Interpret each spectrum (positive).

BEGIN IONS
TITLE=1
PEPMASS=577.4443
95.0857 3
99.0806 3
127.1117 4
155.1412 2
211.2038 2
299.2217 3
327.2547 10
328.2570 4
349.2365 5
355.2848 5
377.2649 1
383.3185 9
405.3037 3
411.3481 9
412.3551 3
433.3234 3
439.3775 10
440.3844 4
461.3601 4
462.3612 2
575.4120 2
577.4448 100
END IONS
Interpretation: Best ion formula, uncertain: C33H62NaO6+. RT 11.7 min.
Peak formulas, by exact mass: 95.0857 = C7H11+; 99.0806 = C6H11O+; 127.1117 = C8H15O+; 299.2217 = C17H31O4+; 355.2848 = C21H39O4+; 377.2649 = C21H38NaO4+; 411.3481 = C25H47O4+; 439.3775 = C27H51O4+; 461.3601 = C27H50NaO4+; 577.4448 = C33H62NaO6+ precursor

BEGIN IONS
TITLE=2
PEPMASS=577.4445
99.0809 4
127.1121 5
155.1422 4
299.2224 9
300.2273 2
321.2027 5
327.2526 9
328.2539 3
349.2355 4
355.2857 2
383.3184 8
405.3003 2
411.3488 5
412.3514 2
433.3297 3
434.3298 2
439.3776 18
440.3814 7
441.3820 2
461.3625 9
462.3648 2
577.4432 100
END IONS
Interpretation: Best ion formula, uncertain: C33H62NaO6+. RT 11.8 min.
Peak formulas, by exact mass: 99.0809 = C6H11O+; 127.1121 = C8H15O+; 155.1422 = C10H19O+; 299.2224 = C17H31O4+; 321.2027 = C17H30NaO4+; 327.2526 = C19H35O4+; 349.2355 = C19H34NaO4+; 433.3297 = C25H46NaO4+; 439.3776 = C27H51O4+; 577.4432 = C33H62NaO6+ precursor

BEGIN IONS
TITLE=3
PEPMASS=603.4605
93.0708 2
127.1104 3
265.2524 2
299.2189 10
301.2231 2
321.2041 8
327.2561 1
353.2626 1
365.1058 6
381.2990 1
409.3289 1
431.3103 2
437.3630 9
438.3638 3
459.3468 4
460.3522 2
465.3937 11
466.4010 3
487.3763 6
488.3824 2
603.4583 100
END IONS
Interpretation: Best ion formula, uncertain: C35H64NaO6+. RT 11.8 min.
Peak formulas, by exact mass: 265.2524 = C18H33O+; 299.2189 = C15H32NaO4+; 381.2990 = C23H41O4+; 437.3630 = C27H49O4+; 465.3937 = C29H53O4+; 487.3763 = C29H52NaO4+; 603.4583 = C35H64NaO6+ precursor

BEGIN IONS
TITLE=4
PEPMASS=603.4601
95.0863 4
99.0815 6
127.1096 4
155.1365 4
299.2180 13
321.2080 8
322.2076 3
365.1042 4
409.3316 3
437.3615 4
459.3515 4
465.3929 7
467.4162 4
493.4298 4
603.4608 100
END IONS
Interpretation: The ion is C35H64NaO6+. A better scan would help confirm this. RT 11.8 min.

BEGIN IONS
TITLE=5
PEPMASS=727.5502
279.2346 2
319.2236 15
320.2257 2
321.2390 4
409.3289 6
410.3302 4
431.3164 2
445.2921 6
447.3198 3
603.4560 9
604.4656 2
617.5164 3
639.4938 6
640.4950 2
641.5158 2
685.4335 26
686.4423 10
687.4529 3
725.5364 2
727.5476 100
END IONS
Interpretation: Best ion formula, uncertain: C43H76NaO7+. RT 11.9 min.
Peak formulas, by exact mass: 319.2236 = C18H32NaO3+; 321.2390 = C18H34NaO3+; 431.3164 = C27H43O4+; 445.2921 = C25H42NaO5+; 603.4560 = C35H64NaO6+; 639.4938 = C39H68NaO5+; 641.5158 = C41H69O5+; 727.5476 = C43H76NaO7+ precursor

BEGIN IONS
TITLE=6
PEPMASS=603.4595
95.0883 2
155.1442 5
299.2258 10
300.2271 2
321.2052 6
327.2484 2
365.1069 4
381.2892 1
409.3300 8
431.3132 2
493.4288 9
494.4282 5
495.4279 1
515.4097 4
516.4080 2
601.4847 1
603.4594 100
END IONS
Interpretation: The ion is C35H64NaO6+. A better scan would help confirm this. RT 11.9 min.

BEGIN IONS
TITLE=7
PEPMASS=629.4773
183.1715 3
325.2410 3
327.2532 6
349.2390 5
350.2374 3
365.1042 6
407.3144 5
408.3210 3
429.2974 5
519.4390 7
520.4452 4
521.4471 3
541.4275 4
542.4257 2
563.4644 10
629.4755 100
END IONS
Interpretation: Best ion formula, uncertain: C37H66NaO6+. RT 11.9 min.
Peak formulas, by exact mass: 327.2532 = C19H35O4+; 429.2974 = C25H42NaO4+; 629.4755 = C37H66NaO6+ precursor

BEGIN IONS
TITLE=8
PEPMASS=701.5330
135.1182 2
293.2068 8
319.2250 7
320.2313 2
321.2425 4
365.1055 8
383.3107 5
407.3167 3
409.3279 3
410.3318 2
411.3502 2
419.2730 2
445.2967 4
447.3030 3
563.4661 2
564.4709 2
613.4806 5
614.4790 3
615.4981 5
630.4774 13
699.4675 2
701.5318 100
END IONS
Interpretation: Best ion formula, uncertain: C41H74NaO7+. A better scan would help confirm this. RT 11.9 min.

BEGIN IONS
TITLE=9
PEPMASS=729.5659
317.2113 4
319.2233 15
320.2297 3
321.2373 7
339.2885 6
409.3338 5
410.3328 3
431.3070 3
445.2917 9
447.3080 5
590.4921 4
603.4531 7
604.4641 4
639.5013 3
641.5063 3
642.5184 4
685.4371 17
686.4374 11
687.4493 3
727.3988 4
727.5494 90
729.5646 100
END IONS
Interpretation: Best ion formula, uncertain: C43H78NaO7+. A better scan would help confirm this. RT 11.9 min.

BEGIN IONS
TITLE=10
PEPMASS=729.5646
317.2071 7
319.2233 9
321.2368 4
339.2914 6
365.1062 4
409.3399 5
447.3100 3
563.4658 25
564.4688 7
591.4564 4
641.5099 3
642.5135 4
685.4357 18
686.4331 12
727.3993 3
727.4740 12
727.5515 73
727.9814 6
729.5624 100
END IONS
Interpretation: Best ion formula, uncertain: C43H78NaO7+. A better scan would help confirm this. RT 12.0 min.

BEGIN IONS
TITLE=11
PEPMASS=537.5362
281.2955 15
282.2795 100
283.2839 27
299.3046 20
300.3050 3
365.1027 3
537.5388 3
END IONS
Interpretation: Tentatively N-[2-(hexadecanoylamino)ethyl]hexadecanamide, CCCCCCCCCCCCCCCC(=O)NCCNC(=O)CCCCCCCCCCCCCCC or a related isomer (C34H68N2O2, [M+H]+). Likely class: Fatty Acyls. RT 12.0 min.
Peak formulas, by exact mass: 281.2955 = C18H37N2+; 282.2795 = C18H36NO+; 299.3046 = C18H39N2O+; 537.5388 = C34H69N2O2+ precursor
Possible structures for C34H68N2O2 [M+H]+ (probability): N-[2-(hexadecanoylamino)ethyl]hexadecanamide, CCCCCCCCCCCCCCCC(=O)NCCNC(=O)CCCCCCCCCCCCCCC, p=0.68; not listed, p=0.32

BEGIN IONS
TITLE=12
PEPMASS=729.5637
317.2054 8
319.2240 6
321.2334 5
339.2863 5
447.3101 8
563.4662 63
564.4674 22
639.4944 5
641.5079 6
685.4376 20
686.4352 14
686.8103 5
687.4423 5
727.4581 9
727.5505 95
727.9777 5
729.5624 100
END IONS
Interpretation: Best ion formula, uncertain: C43H78NaO7+. A better scan would help confirm this. RT 12.0 min.

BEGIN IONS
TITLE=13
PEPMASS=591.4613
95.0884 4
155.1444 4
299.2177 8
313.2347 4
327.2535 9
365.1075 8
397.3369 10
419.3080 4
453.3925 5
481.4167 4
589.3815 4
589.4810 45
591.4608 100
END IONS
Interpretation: Best ion formula, uncertain: C34H64NaO6+. A better scan would help confirm this. RT 12.1 min.

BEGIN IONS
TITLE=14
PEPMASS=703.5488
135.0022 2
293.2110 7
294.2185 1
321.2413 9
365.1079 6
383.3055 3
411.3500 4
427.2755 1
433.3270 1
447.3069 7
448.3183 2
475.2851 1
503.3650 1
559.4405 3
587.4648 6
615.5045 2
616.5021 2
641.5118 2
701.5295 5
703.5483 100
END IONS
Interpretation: Best ion formula, uncertain: C41H76NaO7+. RT 12.1 min.
Peak formulas, by exact mass: 293.2110 = C18H29O3+; 294.2185 = C18H30O3+•; 321.2413 = C20H33O3+; 433.3270 = C25H46NaO4+; 447.3069 = C25H44NaO5+; 587.4648 = C35H64NaO5+; 703.5483 = C41H76NaO7+ precursor

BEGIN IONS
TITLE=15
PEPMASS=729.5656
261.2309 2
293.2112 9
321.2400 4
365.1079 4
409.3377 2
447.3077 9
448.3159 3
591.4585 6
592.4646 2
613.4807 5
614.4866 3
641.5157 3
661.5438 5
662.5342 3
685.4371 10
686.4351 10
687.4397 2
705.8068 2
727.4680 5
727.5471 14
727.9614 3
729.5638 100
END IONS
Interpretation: Best ion formula, uncertain: C43H78NaO7+. A better scan would help confirm this. RT 12.2 min.

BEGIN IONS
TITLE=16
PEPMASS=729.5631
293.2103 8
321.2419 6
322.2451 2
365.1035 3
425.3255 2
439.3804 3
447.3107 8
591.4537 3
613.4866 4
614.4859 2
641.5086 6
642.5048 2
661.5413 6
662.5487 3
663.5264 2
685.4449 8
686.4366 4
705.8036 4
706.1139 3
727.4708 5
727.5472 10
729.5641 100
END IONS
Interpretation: Best ion formula, uncertain: C43H78NaO7+. A better scan would help confirm this. RT 12.2 min.

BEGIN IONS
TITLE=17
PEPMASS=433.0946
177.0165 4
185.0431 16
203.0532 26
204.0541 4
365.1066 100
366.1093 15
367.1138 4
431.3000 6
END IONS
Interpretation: Formula candidates: C20H18N4NaO4S+ (86% of fragment height). RT 12.2 min.

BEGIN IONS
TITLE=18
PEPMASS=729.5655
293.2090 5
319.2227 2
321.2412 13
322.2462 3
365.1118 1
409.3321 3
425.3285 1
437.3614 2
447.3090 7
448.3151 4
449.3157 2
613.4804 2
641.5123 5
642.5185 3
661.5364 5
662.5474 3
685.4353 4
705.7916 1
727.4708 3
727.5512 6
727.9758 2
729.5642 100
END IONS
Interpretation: Best ion formula, uncertain: C43H78NaO7+. RT 12.2 min.
Peak formulas, by exact mass: 293.2090 = C16H30NaO3+; 319.2227 = C18H32NaO3+; 321.2412 = C20H33O3+; 409.3321 = C25H45O4+; 613.4804 = C37H66NaO5+; 729.5642 = C43H78NaO7+ precursor

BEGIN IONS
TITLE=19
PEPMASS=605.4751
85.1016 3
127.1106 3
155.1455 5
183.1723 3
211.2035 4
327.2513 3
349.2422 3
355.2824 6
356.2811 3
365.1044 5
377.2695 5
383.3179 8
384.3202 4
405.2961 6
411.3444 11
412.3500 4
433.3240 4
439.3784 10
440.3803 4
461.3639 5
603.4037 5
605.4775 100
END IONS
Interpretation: The ion is C35H66NaO6+. A better scan would help confirm this. RT 12.3 min.

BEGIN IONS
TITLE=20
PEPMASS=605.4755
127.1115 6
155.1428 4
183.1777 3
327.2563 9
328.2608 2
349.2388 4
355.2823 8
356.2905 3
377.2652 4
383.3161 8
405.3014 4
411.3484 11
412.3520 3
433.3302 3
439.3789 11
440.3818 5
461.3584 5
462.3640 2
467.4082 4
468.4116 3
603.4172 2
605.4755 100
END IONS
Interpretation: The ion is C35H66NaO6+. RT 12.4 min.
Peak formulas, by exact mass: 127.1115 = C8H15O+; 155.1428 = C10H19O+; 377.2652 = C21H38NaO4+; 383.3161 = C23H43O4+; 433.3302 = C25H46NaO4+; 439.3789 = C27H51O4+; 461.3584 = C27H50NaO4+; 605.4755 = C35H66NaO6+ precursor

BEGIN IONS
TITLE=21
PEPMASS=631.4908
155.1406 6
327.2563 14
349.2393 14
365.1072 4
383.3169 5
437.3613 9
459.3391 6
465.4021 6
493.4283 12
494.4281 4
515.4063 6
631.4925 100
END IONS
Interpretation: The ion is C37H68NaO6+. A better scan would help confirm this. RT 12.4 min.

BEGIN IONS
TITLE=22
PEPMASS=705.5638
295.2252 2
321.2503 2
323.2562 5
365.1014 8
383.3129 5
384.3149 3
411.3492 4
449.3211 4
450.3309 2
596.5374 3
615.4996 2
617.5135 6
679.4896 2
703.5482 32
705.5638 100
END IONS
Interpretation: Best ion formula, uncertain: C41H78NaO7+. A better scan would help confirm this. RT 12.4 min.

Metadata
Source given for the study: food metagenome
Acquired on: maXis
Preparation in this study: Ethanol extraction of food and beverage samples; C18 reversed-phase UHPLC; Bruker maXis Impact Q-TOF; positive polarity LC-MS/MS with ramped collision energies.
Extract: ethanol
Method: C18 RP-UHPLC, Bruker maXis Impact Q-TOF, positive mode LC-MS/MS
Material: food and beverage
Study: Global Foodomics dataset 3500
MassIVE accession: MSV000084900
